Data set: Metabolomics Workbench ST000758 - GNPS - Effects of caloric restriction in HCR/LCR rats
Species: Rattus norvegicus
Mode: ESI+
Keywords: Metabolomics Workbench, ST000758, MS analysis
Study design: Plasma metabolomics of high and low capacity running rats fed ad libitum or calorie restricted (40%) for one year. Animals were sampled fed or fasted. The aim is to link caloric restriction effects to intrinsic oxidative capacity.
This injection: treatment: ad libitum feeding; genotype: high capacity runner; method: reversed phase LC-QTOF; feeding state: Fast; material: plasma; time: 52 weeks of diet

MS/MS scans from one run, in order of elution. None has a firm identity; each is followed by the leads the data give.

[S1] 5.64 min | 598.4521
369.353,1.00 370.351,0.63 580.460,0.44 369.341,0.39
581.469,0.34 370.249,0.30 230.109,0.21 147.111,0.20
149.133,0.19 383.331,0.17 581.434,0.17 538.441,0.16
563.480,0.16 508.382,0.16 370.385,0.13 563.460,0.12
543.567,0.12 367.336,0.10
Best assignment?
Small ions: 149.133 C11H17+.

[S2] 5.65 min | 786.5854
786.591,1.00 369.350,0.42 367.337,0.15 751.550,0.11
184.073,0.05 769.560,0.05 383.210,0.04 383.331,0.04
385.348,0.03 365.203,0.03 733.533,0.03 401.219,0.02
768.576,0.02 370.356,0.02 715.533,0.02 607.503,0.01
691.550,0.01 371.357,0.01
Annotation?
Losses from the precursor: NH3 to 769.560, H2O + NH3 to 751.550.

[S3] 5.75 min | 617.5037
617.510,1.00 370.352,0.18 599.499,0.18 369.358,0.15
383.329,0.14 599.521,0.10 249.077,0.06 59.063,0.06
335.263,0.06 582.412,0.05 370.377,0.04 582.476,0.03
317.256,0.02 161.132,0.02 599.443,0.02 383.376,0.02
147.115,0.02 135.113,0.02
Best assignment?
Small ions: 161.132 C12H17+, 135.113 C5H15N2O2+.

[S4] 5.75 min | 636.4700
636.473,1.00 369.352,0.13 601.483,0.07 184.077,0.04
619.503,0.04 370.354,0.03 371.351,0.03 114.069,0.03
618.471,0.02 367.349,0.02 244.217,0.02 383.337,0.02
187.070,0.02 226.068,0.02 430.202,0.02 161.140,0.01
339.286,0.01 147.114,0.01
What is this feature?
Small ions: 161.140 C6H17N4O+.

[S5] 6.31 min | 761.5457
184.073,1.00(C5H15NO4P+) 185.076,0.45 186.078,0.34(C8H12NO4+) 759.136,0.06
187.080,0.05 125.000,0.03 758.565,0.02
What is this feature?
Tentative composition C40H78N2O9P+.

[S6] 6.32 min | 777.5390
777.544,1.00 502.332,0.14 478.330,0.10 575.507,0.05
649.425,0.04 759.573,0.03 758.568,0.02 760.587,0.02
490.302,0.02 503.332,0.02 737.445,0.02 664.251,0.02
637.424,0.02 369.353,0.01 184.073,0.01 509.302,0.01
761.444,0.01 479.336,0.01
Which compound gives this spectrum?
Tentative composition C43H79NaO8P+. Another ion of the same compound would help confirm this.

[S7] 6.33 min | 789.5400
789.541,1.00(C41H78N2O10P+ (precursor)) 370.356,0.25 369.352,0.18(C27H45+) 478.328,0.10(C24H49NO6P+)
184.073,0.06(C5H15NO4P+) 526.329,0.05(C28H49NO6P+) 784.584,0.05 661.430,0.04(C34H64NO9P+•)
758.573,0.04 502.322,0.04 367.206,0.03 371.360,0.03
754.576,0.03 718.544,0.03 786.572,0.02 736.566,0.02
661.932,0.02 772.580,0.02
Identity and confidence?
Tentatively the lipid PS 35:3 (C41H74NO10P, [M+NH4]+).

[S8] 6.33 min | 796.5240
796.532,1.00(C42H80KNO8P+ (precursor)) 737.454,0.12(C39H71KO8P+) 184.072,0.12(C9H12O4+•) 369.354,0.08(C27H45+)
761.578,0.05 782.566,0.02 779.611,0.02 784.573,0.02
393.216,0.02(C17H39KO5P+) 759.574,0.02 779.582,0.02 579.541,0.02
162.957,0.02(C2H5KO4P+) 575.491,0.02 579.527,0.02 370.366,0.02
481.346,0.01 575.518,0.01
Which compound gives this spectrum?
Probably PC 34:2, C42H80NO8P, as [M+K]+. Another ion of the same compound would help confirm this.
